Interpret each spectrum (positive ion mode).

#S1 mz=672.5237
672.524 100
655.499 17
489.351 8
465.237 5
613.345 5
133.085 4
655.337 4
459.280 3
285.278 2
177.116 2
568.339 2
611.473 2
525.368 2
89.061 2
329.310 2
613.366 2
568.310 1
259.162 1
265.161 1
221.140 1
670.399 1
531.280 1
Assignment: Tentatively CCCCCCCCCCCCCCOCCOCCOCCOCCOCCOCCOCCOCCOCCOCCO or a related isomer (C34H70O11, [M+NH4]+). tR 149 s.

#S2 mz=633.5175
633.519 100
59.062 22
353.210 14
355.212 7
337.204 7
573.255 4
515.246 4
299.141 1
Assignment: Ion formula C38H69N2O5+; adduct and structure open. This ion alone may not settle the call. tR 163 s.

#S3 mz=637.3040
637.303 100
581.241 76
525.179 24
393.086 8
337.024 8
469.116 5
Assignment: Candidate ion formulas, none certain: C27H50NaO15+, score 0.11. tR 162 s.

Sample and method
Source: Homo sapiens
Study design: Plasma from patients with treatment-resistant depression undergoing electroconvulsive therapy was profiled by untargeted LC-MS. Samples were taken before the first ECT treatment and about 3 weeks later, before the tenth treatment, to look for biomarkers of treatment response.
Clinical group: treatment-resistant depression
Method: QTOF positive mode
Treatment: electroconvulsive therapy
Time: baseline before first ECT
Material: blood plasma
Study: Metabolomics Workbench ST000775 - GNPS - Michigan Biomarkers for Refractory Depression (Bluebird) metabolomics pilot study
